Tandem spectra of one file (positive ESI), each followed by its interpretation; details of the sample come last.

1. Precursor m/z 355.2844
[81.0706, 999] C6H9+
[95.0861, 916] C7H11+
[67.0551, 841] C5H7+
[69.0707, 444] C5H9+
[109.1016, 429] C8H13+
[263.2369, 420] C18H31O+
[55.0552, 415] C4H7+
[245.2265, 407] C18H29+
[93.0705, 355] C7H9+
[355.2829, 340] C21H39O4+ (precursor)
[83.0863, 320] C6H11+
[79.0550, 304] C6H7+
[337.2737, 298] C21H37O3+
[121.1015, 290] C9H13+
[107.0860, 238] C8H11+
[123.1170, 217] C9H15+
[91.0544, 196] C7H7+
[133.1013, 196] C10H13+
[57.0708, 188] C4H9+
[119.0859, 184] C9H11+
[105.0702, 176] C8H9+
[97.1019, 170] C7H13+
Call: Ion C21H39O4+, likely [M+H]+ of C21H38O4; structure open. CE 27.5.

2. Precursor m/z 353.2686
[81.0706, 999] C6H9+
[261.2217, 964] C18H29O+
[67.0551, 902] C5H7+
[95.0861, 719] C7H11+
[93.0705, 625] C7H9+
[79.0550, 528] C6H7+
[107.0860, 443] C8H11+
[109.1016, 385] C8H13+
[121.1014, 350] C9H13+
[135.1173, 315] C10H15+
[353.2692, 300] C21H37O4+ (precursor)
[243.2111, 276] C18H27+
[91.0548, 261] C7H7+
[131.0858, 255] C10H11+
[123.1171, 227] C9H15+
[149.1326, 222] C11H17+
[173.1328, 210] C13H17+
[119.0859, 206] C9H11+
[159.1168, 177] C12H15+
[105.0704, 176] C8H9+
[69.0708, 160] C5H9+
[55.0551, 158] C4H7+
Call: A weak lead: MG 18:3, C21H36O4, [M+H]+. CE 27.5.

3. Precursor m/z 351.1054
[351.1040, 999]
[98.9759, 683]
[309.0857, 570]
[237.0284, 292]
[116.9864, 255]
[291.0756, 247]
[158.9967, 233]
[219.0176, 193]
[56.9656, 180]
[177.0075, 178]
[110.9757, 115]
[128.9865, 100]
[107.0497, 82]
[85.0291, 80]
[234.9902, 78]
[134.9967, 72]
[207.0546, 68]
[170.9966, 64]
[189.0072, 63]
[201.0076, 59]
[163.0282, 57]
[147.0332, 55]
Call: Fragments with one fitting formula: 107.0497 C7H7O+, 85.0291 C4H5O2+. CE 27.5.

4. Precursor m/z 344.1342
[147.0442, 999] C9H7O2+
[165.0549, 507] C9H9O3+
[119.0496, 176] C8H7O+
[85.0291, 159] C4H5O2+
[91.0549, 57] C7H7+
[69.0343, 39]
[145.0498, 33]
[97.0291, 29]
[127.0391, 29]
[123.0444, 21]
Call: [M+NH4]+ of C15H18O8; a weak lead is Coumaroyl Hexoside, O=C(C=Cc1ccc(O)cc1)OC1OC(CO)C(O)C(O)C1O or something close to it. Likely class: Cinnamic acids and derivatives. CE 27.5.
Possible structures for C15H18O8 [M+NH4]+ (probability): Coumaroyl Hexoside, O=C(C=Cc1ccc(O)cc1)OC1OC(CO)C(O)C(O)C1O, p=0.55; O=C(C=Cc1ccccc1O)OC1OC(CO)C(O)C(O)C1O, p=0.05; O=C(C=Cc1ccc(O)cc1)OCC1OC(O)C(O)C(O)C1O, p=0.04; O=C(O)C=Cc1ccc(OC2OC(CO)C(O)C(O)C2O)cc1, p=0.04; not listed, p=0.32

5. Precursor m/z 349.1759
[136.0759, 999] C8H10NO+
[214.1075, 630] C10H16NO4+
[196.0971, 616] C10H14NO3+
[182.0816, 168] C9H12NO3+
[122.0604, 129] C7H8NO+
[164.0706, 123] C9H10NO2+
[91.0548, 59] C7H7+
[108.0813, 59] C7H10N+
[67.0551, 58] C5H7+
[154.0864, 57] C8H12NO2+
[95.0497, 47] C6H7O+
[212.0919, 44] C10H14NO4+
[93.0704, 43] C7H9+
[150.0551, 41] C8H8NO2+
[105.0704, 35]
[94.0660, 34]
[79.0549, 31]
[140.0703, 31]
[81.0706, 29]
[152.0708, 26]
[119.0859, 25]
[126.0552, 24]
Call: Ion C18H25N2O5+, likely [M+H]+ of C18H24N2O5; structure open. CE 27.5.

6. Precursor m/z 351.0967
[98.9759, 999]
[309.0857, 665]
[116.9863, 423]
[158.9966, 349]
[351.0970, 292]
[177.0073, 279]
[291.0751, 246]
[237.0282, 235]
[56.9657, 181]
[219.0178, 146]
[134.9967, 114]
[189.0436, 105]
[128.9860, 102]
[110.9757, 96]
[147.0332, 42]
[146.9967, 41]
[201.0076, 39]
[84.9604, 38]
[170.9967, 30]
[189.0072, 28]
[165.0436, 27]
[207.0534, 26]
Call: Probably not a sample metabolite as such: calcium adduct ion, CaC12H23O9+. CE 27.5.

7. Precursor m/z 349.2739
[179.1432, 999] C12H19O+
[349.2745, 747] C22H37O3+ (precursor)
[123.0808, 264] C8H11O+
[109.0653, 192] C7H9O+
[95.0862, 73] C7H11+
[81.0707, 71] C6H9+
[67.0551, 58] C5H7+
[57.0708, 56] C4H9+
[119.0859, 55] C9H11+
[93.0705, 54] C7H9+
[105.0703, 50] C8H9+
[107.0859, 47] C8H11+
[69.0707, 45] C5H9+
[79.0549, 45] C6H7+
[121.1014, 40] C9H13+
[91.0548, 39]
[55.0552, 37]
[135.0807, 35]
[109.1017, 33]
[145.1011, 31]
[133.1012, 29]
[71.0863, 27]
Call: [M+H]+ of C22H36O3; a weak lead is 12,15-Epoxy-13,14-dimethyleicosa-10,12,14-trienoic acid, CCCCCc1oc(C=CCCCCCCCCC(=O)O)c(C)c1C or something close to it. Likely class: Fatty Acyls. CE 27.5.
Possible structures for C22H36O3 [M+H]+ (probability): 12,15-Epoxy-13,14-dimethyleicosa-10,12,14-trienoic acid, CCCCCc1oc(C=CCCCCCCCCC(=O)O)c(C)c1C, p=0.55; not listed, p=0.45

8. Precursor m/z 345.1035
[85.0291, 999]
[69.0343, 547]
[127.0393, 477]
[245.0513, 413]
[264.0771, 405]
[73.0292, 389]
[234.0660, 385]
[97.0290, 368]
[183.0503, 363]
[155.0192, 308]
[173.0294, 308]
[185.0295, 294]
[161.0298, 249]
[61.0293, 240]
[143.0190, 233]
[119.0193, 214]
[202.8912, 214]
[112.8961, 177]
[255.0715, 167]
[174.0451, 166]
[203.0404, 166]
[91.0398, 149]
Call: Mass differences fit C6H10O5 to 183.0503. Fragments with one fitting formula: 127.0393 C6H7O3+, 97.0290 C5H5O2+, 85.0291 C4H5O2+. CE 27.5.

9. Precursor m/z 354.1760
[113.0601, 999] C6H9O2+
[131.0704, 327] C6H11O3+
[101.0238, 181] C4H5O3+
[146.0602, 179]
[165.9714, 134]
[227.9722, 123]
[210.9688, 116]
[233.9616, 94]
[183.9821, 90]
[188.0708, 88] C11H10NO2+
[228.9794, 85]
[192.0650, 84] C10H10NO3+
[95.0498, 79] C6H7O+
[157.0859, 76] C8H13O3+
[55.9353, 74]
[71.0499, 69] C4H7O+
[121.0290, 69] C7H5O2+
[69.9536, 62]
[251.9723, 62]
[85.0653, 60] C5H9O+
[139.0753, 57] C8H11O2+
[174.0552, 57] C10H8NO2+
Call: Best ion formula, uncertain: C14H28NO9+. Likely class: Organooxygen compounds. CE 27.5.
Possible structures for C14H24O9 [M+NH4]+ (probability): Agar, COC1C(O)C(CO)OC(OC2C3COC2C(O)C(C)O3)C1O, p=0.15; CC(=O)OC1CC(C)OC(O)C1OC1OC(C)C(O)C(O)C1O, p=0.04; not listed, p=0.81

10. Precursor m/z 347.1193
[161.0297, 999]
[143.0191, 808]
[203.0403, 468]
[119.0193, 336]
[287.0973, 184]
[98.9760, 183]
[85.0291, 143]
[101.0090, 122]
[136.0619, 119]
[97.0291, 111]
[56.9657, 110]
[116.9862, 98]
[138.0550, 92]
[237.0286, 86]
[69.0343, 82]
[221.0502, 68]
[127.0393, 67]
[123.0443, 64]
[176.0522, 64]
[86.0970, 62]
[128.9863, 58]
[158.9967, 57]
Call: Fragments with one fitting formula: 138.0550 C7H8NO2+, 136.0619 C5H6N5+, 127.0393 C6H7O3+, 123.0443 C7H7O2+, 97.0291 C5H5O2+, 86.0970 C5H12N+. CE 27.5.

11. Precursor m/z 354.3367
[354.3368, 999] C22H44NO2+ (precursor)
[69.0707, 212] C5H9+
[95.0861, 173] C7H11+
[58.0660, 151] C3H8N+
[57.0708, 141] C4H9+
[81.0706, 140] C6H9+
[336.3260, 137] C22H42NO+
[83.0862, 122] C6H11+
[55.0551, 110] C4H7+
[71.0864, 87] C5H11+
[97.1017, 85] C7H13+
[109.1018, 80] C8H13+
[67.0551, 79] C5H7+
[70.0659, 78] C4H8N+
[84.0815, 61] C5H10N+
[86.0607, 48] C4H8NO+
[111.1173, 47] C8H15+
[123.1171, 47] C9H15+
[85.1018, 44] C6H13+
[308.3315, 42] C21H42N+
[326.3420, 42] C21H44NO+
[306.3152, 34]
Call: Ion C22H44NO2+, likely [M+H]+ of C22H43NO2; structure open. CE 27.5.

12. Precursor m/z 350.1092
[101.0425, 999] C5H9S+
[128.0709, 856] C6H10NO2+
[205.0353, 652] C8H13O2S2+
[100.0762, 631] C5H10NO+
[177.0405, 609] C7H13OS2+
[332.0983, 491] C14H22NO4S2+
[146.0812, 439] C6H12NO3+
[187.0248, 413] C8H11OS2+
[82.0658, 348] C5H8N+
[104.9832, 261] C3H5S2+
[93.0705, 226] C7H9+
[125.0423, 193] C7H9S+
[55.0551, 189] C4H7+
[83.0498, 188] C5H7O+
[350.1071, 188] C14H24NO5S2+ (precursor)
[95.0860, 181] C7H11+
[87.0270, 179] C4H7S+
[121.0651, 177] C8H9O+
[67.0551, 163] C5H7+
[127.0578, 163] C7H11S+
[91.0547, 162] C7H7+
[79.0549, 161] C6H7+
Call: Ion C14H24NO5S2+, likely [M+H]+ of C14H23NO5S2; structure open. CE 27.5.

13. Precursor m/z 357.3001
[121.1015, 999] C9H13+
[81.0706, 976] C6H9+
[95.0862, 870] C7H11+
[69.0707, 833] C5H9+
[135.1171, 723] C10H15+
[67.0551, 712] C5H7+
[55.0552, 671] C4H7+
[247.2425, 637] C18H31+
[83.0863, 606] C6H11+
[93.0706, 606] C7H9+
[265.2531, 530] C18H33O+
[79.0552, 508] C6H7+
[109.1016, 506] C8H13+
[107.0861, 471] C8H11+
[57.0709, 436] C4H9+
[339.2896, 420] C21H39O3+
[97.1018, 388] C7H13+
[97.0655, 251] C6H9O+
[149.1327, 250] C11H17+
[71.0863, 196] C5H11+
[123.1173, 156] C9H15+
[111.0810, 147] C7H11O+
Call: A weak lead: MG 18:1, C21H40O4, [M+H]+. CE 27.5.

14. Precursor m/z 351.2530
[93.0705, 999] C7H9+
[259.2061, 910] C18H27O+
[79.0550, 719] C6H7+
[81.0707, 673] C6H9+
[351.2537, 597] C21H35O4+ (precursor)
[107.0861, 590] C8H11+
[91.0549, 568] C7H7+
[119.0860, 560] C9H11+
[67.0551, 524] C5H7+
[147.1170, 514] C11H15+
[105.0704, 505] C8H9+
[133.1013, 487] C10H13+
[121.1014, 471] C9H13+
[95.0862, 456] C7H11+
[161.1326, 455] C12H17+
[135.1170, 431] C10H15+
[241.1952, 336] C18H25+
[149.1329, 312] C11H17+
[145.1013, 270] C11H13+
[131.0859, 190] C10H11+
[55.0552, 176] C4H7+
[277.2159, 176] C18H29O2+
Call: Ion C21H35O4+, likely [M+H]+ of C21H34O4; structure open. CE 27.5.

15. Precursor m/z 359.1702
[197.1175, 999] C11H17O3+
[179.1068, 342] C11H15O2+
[135.1171, 207] C10H15+
[133.1014, 203] C10H13+
[107.0860, 185] C8H11+
[85.0289, 92] C4H5O2+
[161.0965, 92] C11H13O+
[105.0703, 88] C8H9+
[163.0393, 83] C9H7O3+
[93.0705, 68] C7H9+
[86.0970, 57]
[91.0549, 56] C7H7+
[295.0606, 53]
[121.0287, 45] C7H5O2+
[97.0290, 39]
[221.0596, 39]
[119.0858, 35]
[69.0340, 31]
[121.0655, 29]
[67.0549, 28]
[81.0707, 27]
[81.0341, 26]
Call: [M+H]+ of C17H26O8; a weak lead is CC1(C)CC(OC2OC(CO)C(O)C(O)C2O)CC2(C)OC(=O)C=C12 or something close to it. Likely class: Organooxygen compounds. CE 27.5.
Possible structures for C17H26O8 [M+H]+ (probability): CC1(C)CC(OC2OC(CO)C(O)C(O)C2O)CC2(C)OC(=O)C=C12, p=0.59; not listed, p=0.41

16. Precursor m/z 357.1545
[197.1174, 999] C11H17O3+
[204.0657, 650]
[172.0394, 450]
[107.0860, 376] C8H11+
[133.1014, 340] C10H13+
[179.1069, 329] C11H15O2+
[283.0602, 289]
[225.1124, 189] C12H17O4+
[105.0703, 135] C8H9+
[167.1068, 135] C10H15O2+
[144.0444, 134]
[137.0599, 123] C8H9O2+
[161.0965, 120] C11H13O+
[85.0291, 114] C4H5O2+
[93.0705, 108] C7H9+
[119.0858, 105] C9H11+
[151.1120, 85] C10H15O+
[116.0499, 68]
[91.0548, 66] C7H7+
[121.1014, 66] C9H13+
[97.0293, 63] C5H5O2+
[311.0549, 59]
Call: Ion C17H25O8+, likely [M+H]+ of C17H24O8; structure open. CE 27.5.

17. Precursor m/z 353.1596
[353.1590, 999] C18H25O7+ (precursor)
[81.0342, 522] C5H5O+
[93.0705, 472] C7H9+
[109.0288, 471] C6H5O2+
[81.0706, 465] C6H9+
[163.1119, 410] C11H15O+
[121.1015, 309] C9H13+
[107.0860, 295] C8H11+
[191.1067, 249] C12H15O2+
[127.0392, 227] C6H7O3+
[79.0550, 214] C6H7+
[105.0704, 202] C8H9+
[145.1013, 178] C11H13+
[69.0343, 157] C4H5O+
[69.0707, 136] C5H9+
[111.0446, 133] C6H7O2+
[91.0550, 126] C7H7+
[83.0499, 121] C5H7O+
[125.0238, 118] C6H5O3+
[121.0652, 116] C8H9O+
[167.1068, 110] C10H15O2+
[95.0861, 107] C7H11+
Call: Ion C18H25O7+, likely [M+H]+ of C18H24O7; structure open. CE 27.5.

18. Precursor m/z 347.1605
[315.1341, 999] C17H19N2O4+
[299.1030, 648] C16H15N2O4+
[239.0816, 315]
[240.0897, 194] C14H12N2O2+•
[300.1105, 163] C16H16N2O4+•
[254.1054, 128] C15H14N2O2+•
[227.0818, 113] C13H11N2O2+
[255.1135, 95] C15H15N2O2+
[285.0877, 88] C15H13N2O4+
[241.0976, 87] C14H13N2O2+
[253.0978, 65] C15H13N2O2+
[211.0866, 51] C13H11N2O+
[273.1242, 51] C15H17N2O3+
[225.0664, 47]
[212.0939, 40]
[237.1024, 39]
[225.1015, 35]
[226.0734, 28]
[316.1377, 28]
[227.1179, 24]
[213.1027, 23]
[199.0867, 22]
Call: Best ion formula, uncertain: C18H23N2O5+. CE 27.5.

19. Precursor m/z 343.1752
[163.1120, 999] C11H15O+
[85.0291, 344] C4H5O2+
[234.9903, 209]
[145.1013, 206] C11H13+
[181.1225, 202] C11H17O2+
[95.0498, 196] C6H7O+
[69.0344, 173] C4H5O+
[97.0288, 129] C5H5O2+
[125.0600, 124] C7H9O2+
[107.0862, 119] C8H11+
[121.1015, 119] C9H13+
[81.0706, 114] C6H9+
[158.9746, 107]
[93.0705, 97] C7H9+
[105.0702, 88] C8H9+
[127.0391, 80] C6H7O3+
[81.0343, 73] C5H5O+
[145.0493, 73] C6H9O4+
[83.0499, 72] C5H7O+
[135.1174, 67] C10H15+
[119.0863, 64] C9H11+
[91.0548, 55] C7H7+
Call: Ion C17H27O7+, likely [M+H]+ of C17H26O7; structure open. CE 27.5.
Possible structures for C17H26O7 [M+H]+ (probability): Jasmolone glucoside, CCC=CCC1=C(C)C(OC2OC(CO)C(O)C(O)C2O)CC1=O, p=0.13; not listed, p=0.87

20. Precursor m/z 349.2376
[79.0550, 999] C6H7+
[93.0705, 695] C7H9+
[107.0860, 686] C8H11+
[149.0963, 544] C10H13O+
[67.0551, 539] C5H7+
[55.0552, 538] C4H7+
[91.0549, 496] C7H7+
[81.0706, 480] C6H9+
[105.0703, 444] C8H9+
[275.2010, 422] C18H27O2+
[349.2380, 353] C21H33O4+ (precursor)
[107.0497, 322] C7H7O+
[95.0861, 286] C7H11+
[83.0498, 276] C5H7O+
[109.1017, 272] C8H13+
[121.1016, 250] C9H13+
[119.0860, 244] C9H11+
[133.1014, 243] C10H13+
[69.0707, 241] C5H9+
[131.0858, 214] C10H11+
[97.1017, 173] C7H13+
[147.1170, 169] C11H15+
Call: A weak lead: MG 18:4;O, C21H34O5, [M+H-H2O]+. CE 27.5.

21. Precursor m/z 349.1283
[109.0289, 999] C6H5O2+
[117.0703, 955] C9H9+
[81.0343, 594] C5H5O+
[91.0548, 224] C7H7+
[127.0393, 218] C6H7O3+
[163.0756, 205] C10H11O2+
[195.1013, 195] C11H15O3+
[93.0705, 186] C7H9+
[349.1275, 184] C18H21O7+ (precursor)
[177.0913, 179] C11H13O2+
[135.0805, 171] C9H11O+
[53.0395, 166] C4H5+
[131.0859, 151] C10H11+
[331.1187, 133] C18H19O6+
[79.0550, 123] C6H7+
[149.0959, 123] C10H13O+
[313.1061, 113]
[119.0859, 106] C9H11+
[83.0498, 105] C5H7O+
[161.0601, 99] C10H9O2+
[107.0863, 92] C8H11+
[159.0805, 92] C11H11O+
Call: Ion C18H21O7+, likely [M+H]+ of C18H20O7; structure open. CE 27.5.

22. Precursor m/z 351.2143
[351.2143, 999] C18H32NaO5+ (precursor)
[70.0155, 20]
[93.0704, 17] C7H9+
[67.0550, 15] C5H7+
[91.0547, 15] C7H7+
[79.0551, 13] C6H7+
[81.0708, 13] C6H9+
[105.0699, 13] C8H9+
[333.2019, 13]
[69.0705, 11] C5H9+
[119.0862, 11] C9H11+
[133.1007, 11] C10H13+
[95.0861, 10] C7H11+
[109.1014, 10] C8H13+
[147.0445, 9] C9H7O2+
[177.1275, 9] C12H17O+
[55.0551, 8] C4H7+
[81.0342, 8] C5H5O+
[95.0493, 8] C6H7O+
[107.0863, 8] C8H11+
[135.0433, 8]
[149.0227, 8]
Call: Best ion formula, uncertain: C18H32NaO5+. The call may need more than this one scan. CE 27.5.

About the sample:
Source given for the study: Perilla frutescens
Instrument: Q Exactive
Data set: Reference metabolome of Perilla frutescens, several tissues, redundant spectra removed
